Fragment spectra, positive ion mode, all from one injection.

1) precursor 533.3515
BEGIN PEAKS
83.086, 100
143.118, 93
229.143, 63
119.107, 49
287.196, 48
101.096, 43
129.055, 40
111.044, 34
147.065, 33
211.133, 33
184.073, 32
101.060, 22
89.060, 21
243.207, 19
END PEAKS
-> Fragments with one fitting formula: 143.118 C7H15N2O+, 129.055 C6H9O3+, 119.107 C6H15O2+, 111.044 C6H7O2+, 101.096 C6H13O+, 101.060 C5H9O2+, 89.060 C4H9O2+, 83.086 C6H11+. Often a marker: 89.060 (polyethylene glycol unit); isomers are possible. Observed at 262 s.

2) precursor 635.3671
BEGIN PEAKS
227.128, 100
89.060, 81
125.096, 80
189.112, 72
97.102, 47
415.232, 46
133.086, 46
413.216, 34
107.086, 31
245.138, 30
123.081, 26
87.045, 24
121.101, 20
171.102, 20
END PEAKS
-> Fragments with one fitting formula: 171.102 C9H15O3+, 125.096 C8H13O+, 123.081 C8H11O+, 121.101 C9H13+, 107.086 C8H11+, 97.102 C7H13+, 89.060 C4H9O2+, 87.045 C4H7O2+. Often a marker: 89.060 (polyethylene glycol unit); isomers are possible. Observed at 262 s.

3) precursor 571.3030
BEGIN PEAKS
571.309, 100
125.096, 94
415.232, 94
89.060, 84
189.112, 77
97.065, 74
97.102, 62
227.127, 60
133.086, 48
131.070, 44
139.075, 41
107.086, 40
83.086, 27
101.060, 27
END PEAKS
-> Fragments with one fitting formula: 131.070 C6H11O3+, 125.096 C8H13O+, 107.086 C8H11+, 101.060 C5H9O2+, 97.102 C7H13+, 97.065 C6H9O+, 89.060 C4H9O2+, 83.086 C6H11+. Often a marker: 89.060 (polyethylene glycol unit); isomers are possible. Tentative formulas, best first: C29H48O9P+ 0.32. Observed at 261 s.

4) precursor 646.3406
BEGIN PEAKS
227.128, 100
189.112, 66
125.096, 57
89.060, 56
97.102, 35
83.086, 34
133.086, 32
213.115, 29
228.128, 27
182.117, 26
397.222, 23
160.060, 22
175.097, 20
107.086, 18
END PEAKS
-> Fragments with one fitting formula: 125.096 C8H13O+, 107.086 C8H11+, 97.102 C7H13+, 89.060 C4H9O2+, 83.086 C6H11+. Often a marker: 89.060 (polyethylene glycol unit); isomers are possible. Tentative formulas, best first: C31H52NO13+ 0.16. Observed at 263 s.

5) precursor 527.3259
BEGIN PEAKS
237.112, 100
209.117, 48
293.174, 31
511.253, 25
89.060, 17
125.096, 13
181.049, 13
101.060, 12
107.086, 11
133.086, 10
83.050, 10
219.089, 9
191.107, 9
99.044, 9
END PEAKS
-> Fragments with one fitting formula: 125.096 C8H13O+, 107.086 C8H11+, 101.060 C5H9O2+, 99.044 C5H7O2+, 89.060 C4H9O2+, 83.050 C5H7O+. Often a marker: 89.060 (polyethylene glycol unit); isomers are possible. Observed at 261 s.

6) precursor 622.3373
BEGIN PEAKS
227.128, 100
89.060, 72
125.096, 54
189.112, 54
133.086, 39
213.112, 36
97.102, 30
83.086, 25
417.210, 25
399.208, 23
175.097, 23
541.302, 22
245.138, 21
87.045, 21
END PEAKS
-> Fragments with one fitting formula: 125.096 C8H13O+, 97.102 C7H13+, 89.060 C4H9O2+, 87.045 C4H7O2+, 83.086 C6H11+. Often a marker: 89.060 (polyethylene glycol unit); isomers are possible. Observed at 263 s.

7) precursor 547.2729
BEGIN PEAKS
227.127, 100 C12H19O4+
125.096, 91 C8H13O+
189.112, 80 C9H17O4+
237.112, 70 C13H17O4+
89.060, 67 C4H9O2+
415.232, 64 C21H35O8+
129.055, 63 C6H9O3+
111.044, 57 C6H7O2+
115.076, 55 C6H11O2+
83.086, 50 C6H11+
97.102, 46 C7H13+
101.060, 40 C5H9O2+
133.086, 40
147.065, 38 C6H11O4+
END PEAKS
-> Best ion formula, uncertain: C26H43O12+. This ion alone may not settle the call. Observed at 262 s.

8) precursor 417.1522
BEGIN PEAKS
417.152, 100 C20H26NaO8+ (precursor)
227.127, 16 C12H19O4+
125.096, 13 C8H13O+
109.101, 13 C8H13+
399.239, 11
167.070, 10 C9H11O3+
189.112, 10 C9H17O4+
95.086, 9 C7H11+
97.102, 9 C7H13+
81.070, 8 C6H9+
99.045, 7 C5H7O2+
107.086, 7 C8H11+
93.070, 6 C7H9+
83.086, 6 C6H11+
END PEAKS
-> C20H26NaO8+; most likely C20H26O8 as [M+Na]+. No structure assigned. This ion alone may not settle the call. Observed at 263 s.

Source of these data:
Acquired on: Q Exactive
Study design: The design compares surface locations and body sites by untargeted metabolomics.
Run type: blank
Data set: MS Human habitat Group 3
Repository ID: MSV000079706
